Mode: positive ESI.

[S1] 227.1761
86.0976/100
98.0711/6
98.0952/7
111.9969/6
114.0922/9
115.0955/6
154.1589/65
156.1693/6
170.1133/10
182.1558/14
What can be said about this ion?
Tentative composition C12H23N2O2+. RT 3.2 min.

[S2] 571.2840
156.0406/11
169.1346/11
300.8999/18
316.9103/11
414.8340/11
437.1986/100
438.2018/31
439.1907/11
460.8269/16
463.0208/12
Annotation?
No confident formula. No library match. RT 5.5 min.

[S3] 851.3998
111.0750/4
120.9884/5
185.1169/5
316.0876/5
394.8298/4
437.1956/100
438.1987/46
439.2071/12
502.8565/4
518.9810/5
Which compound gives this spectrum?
Tentative composition C48H60NaO12+. A better scan would help confirm this. RT 5.5 min.

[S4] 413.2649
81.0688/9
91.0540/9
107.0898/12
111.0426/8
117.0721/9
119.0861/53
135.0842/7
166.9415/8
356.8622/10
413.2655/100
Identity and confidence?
Tentative composition C24H38NaO4+. A better scan would help confirm this. RT 5.6 min.

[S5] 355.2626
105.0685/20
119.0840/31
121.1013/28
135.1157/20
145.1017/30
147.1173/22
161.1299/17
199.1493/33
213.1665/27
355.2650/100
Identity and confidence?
Ion formula C24H35O2+; adduct and structure open. RT 4.8 min.

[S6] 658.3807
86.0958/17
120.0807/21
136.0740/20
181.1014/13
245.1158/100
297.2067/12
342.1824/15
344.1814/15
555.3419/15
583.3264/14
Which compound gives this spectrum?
By mass alone: 120.0807 C8H10N+, 86.0958 C5H12N+. Often a marker: 120.0807 (phenylalanine immonium), 86.0958 (leucine or isoleucine immonium); isomers are possible. No confident formula. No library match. RT 3.6 min.

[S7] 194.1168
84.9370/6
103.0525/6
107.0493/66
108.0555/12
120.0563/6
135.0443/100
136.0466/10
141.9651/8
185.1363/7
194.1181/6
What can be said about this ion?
Losses from the precursor: C3H9N to 135.0443. Ion formula C11H16NO2+; adduct and structure open. A better scan would help confirm this. RT 5.0 min.

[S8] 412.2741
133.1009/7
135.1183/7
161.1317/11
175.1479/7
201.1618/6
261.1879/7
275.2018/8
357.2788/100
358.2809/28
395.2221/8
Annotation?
By mass alone: 161.1317 C12H17+, 133.1009 C10H13+. No confident formula. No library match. RT 5.9 min.

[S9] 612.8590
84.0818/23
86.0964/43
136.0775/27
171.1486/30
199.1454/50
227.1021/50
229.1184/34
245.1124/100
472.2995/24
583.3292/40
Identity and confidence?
By mass alone: 86.0964 C5H12N+. Often a marker: 86.0964 (leucine or isoleucine immonium); isomers are possible. No confident formula. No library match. RT 3.3 min.

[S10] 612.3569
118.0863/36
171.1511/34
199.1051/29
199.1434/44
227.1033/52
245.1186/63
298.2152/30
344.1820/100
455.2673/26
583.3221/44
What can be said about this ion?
By mass alone: 118.0863 C5H12NO2+. No confident formula. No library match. RT 3.3 min.

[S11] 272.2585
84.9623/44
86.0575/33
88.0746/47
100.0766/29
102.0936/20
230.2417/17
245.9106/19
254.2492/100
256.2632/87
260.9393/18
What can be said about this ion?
Likely formula C16H33NO2 ([M+H]+, ion C16H34NO2+). Some main peaks are unassigned, so the spectrum may be mixed. RT 4.5 min.

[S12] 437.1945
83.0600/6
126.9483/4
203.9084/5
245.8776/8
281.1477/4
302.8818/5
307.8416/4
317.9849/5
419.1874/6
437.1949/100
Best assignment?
Tentative composition C24H30NaO6+. A better scan would help confirm this. RT 5.5 min.

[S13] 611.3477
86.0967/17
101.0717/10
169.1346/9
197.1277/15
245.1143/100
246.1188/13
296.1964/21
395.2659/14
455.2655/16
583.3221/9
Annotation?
By mass alone: 101.0717 C4H9N2O+, 86.0967 C5H12N+. Often a marker: 86.0967 (leucine or isoleucine immonium); isomers are possible. No confident formula. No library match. RT 3.2 min.

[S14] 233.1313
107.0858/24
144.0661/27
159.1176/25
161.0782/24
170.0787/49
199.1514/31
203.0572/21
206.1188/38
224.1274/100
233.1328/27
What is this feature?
By mass alone: 159.1176 C12H15+, 107.0858 C8H11+. No confident formula. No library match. RT 4.9 min.

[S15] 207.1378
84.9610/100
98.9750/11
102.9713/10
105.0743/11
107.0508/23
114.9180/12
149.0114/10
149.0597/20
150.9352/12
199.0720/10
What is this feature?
Tentative composition C13H19O2+. Some main peaks are unassigned, so the spectrum may be mixed. RT 4.1 min.

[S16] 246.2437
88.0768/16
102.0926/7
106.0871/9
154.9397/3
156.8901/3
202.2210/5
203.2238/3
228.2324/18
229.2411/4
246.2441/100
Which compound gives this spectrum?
Losses from the precursor: H2O to 228.2324. Ion formula C14H32NO2+; adduct and structure open. A better scan would help confirm this. RT 3.6 min.

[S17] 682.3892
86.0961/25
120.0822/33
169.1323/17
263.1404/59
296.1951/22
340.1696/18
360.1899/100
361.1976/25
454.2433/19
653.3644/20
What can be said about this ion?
By mass alone: 86.0961 C5H12N+. Often a marker: 86.0961 (leucine or isoleucine immonium); isomers are possible. No confident formula. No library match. RT 3.5 min.

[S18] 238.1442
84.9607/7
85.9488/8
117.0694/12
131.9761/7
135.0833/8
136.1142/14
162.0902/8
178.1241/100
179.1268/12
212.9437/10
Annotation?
Losses from the precursor: C2H4O2 to 178.1241. Ion formula C13H20NO3+; adduct and structure open. A better scan would help confirm this. RT 4.5 min.

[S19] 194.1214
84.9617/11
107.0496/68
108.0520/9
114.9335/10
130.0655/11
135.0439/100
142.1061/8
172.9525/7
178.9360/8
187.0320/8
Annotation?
No confident formula. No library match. RT 3.8 min.

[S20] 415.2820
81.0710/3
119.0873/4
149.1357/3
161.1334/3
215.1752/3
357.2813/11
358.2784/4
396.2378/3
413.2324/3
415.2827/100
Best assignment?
Ion formula C24H40NaO4+; adduct and structure open. RT 5.9 min.

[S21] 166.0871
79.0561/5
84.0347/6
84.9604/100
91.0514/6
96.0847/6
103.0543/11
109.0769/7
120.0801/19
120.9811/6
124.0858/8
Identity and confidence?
Tentative composition C9H12NO2+. A better scan would help confirm this. Some main peaks are unassigned, so the spectrum may be mixed. RT 5.3 min.

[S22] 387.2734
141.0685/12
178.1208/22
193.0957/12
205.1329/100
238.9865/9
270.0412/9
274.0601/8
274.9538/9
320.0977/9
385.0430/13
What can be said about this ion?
Tentative composition C20H36N4NaO2+. A better scan would help confirm this. RT 3.4 min.

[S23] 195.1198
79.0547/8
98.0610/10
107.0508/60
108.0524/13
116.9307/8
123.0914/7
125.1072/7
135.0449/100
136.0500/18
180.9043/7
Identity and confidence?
Tentative composition C11H16NO2+. What was isolated is the M+1 isotope of that ion. RT 5.4 min.

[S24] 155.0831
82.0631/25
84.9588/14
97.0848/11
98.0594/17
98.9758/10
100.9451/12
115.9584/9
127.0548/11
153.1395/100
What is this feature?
No confident formula. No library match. RT 5.1 min.

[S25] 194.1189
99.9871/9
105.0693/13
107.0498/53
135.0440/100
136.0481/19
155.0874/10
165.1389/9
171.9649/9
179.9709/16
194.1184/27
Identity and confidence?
Tentative composition C11H16NO2+. A better scan would help confirm this. RT 5.3 min.
Structure candidates, most likely first: (4-carboxyphenyl)methyl-trimethylazanium, C[N+](C)(C)Cc1ccc(C(=O)O)cc1 as [M]+: 0.11; 2-phenyl-2-(trimethylazaniumyl)acetate, C[N+](C)(C)C(C(=O)[O-])c1ccccc1 as [M+H]+: 0.03; C[N+](C)(C)CC(=O)c1ccc(O)cc1 as [M]+ (in silico): 0.03; other: 0.83

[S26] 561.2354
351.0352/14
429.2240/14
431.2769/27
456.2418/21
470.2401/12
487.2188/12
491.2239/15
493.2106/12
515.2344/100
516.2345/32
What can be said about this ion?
Tentative composition C29H37O11+. A better scan would help confirm this. RT 5.0 min.

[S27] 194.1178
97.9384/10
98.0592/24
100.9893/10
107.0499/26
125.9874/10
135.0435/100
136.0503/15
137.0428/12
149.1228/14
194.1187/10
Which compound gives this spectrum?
Losses from the precursor: C3H9N to 135.0435. Ion formula C11H16NO2+; adduct and structure open. A better scan would help confirm this. RT 4.5 min.
Structure candidates for C11H16NO2 [M]+, most likely first: (4-carboxyphenyl)methyl-trimethylazanium, C[N+](C)(C)Cc1ccc(C(=O)O)cc1: 0.30; other: 0.70

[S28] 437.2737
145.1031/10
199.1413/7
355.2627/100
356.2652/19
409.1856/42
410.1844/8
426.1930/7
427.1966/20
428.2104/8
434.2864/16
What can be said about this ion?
Tentative composition C25H41O4S+. A better scan would help confirm this. RT 4.9 min.

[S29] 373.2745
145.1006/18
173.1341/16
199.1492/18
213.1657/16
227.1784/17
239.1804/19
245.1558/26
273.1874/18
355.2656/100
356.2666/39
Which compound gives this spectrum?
Ion formula C24H37O3+; adduct and structure open. RT 4.8 min.

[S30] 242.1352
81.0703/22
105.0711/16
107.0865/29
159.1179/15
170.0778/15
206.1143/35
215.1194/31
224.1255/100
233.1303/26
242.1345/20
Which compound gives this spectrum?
Losses from the precursor: H2O to 224.1255, 2 H2O to 206.1143. No confident formula. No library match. RT 4.9 min.

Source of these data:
Sample origin: Cutibacterium acnes
Instrument: maXis
Preparation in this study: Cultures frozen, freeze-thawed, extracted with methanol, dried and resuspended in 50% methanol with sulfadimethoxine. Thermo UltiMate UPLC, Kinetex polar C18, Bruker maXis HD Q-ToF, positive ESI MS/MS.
Material: bacterial culture
Method: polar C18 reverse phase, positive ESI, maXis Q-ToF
Strain: Propionibacterium acnes HL013PA1
Medium: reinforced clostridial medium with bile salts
Time: 72 h anaerobic incubation
Extract: methanol
Project: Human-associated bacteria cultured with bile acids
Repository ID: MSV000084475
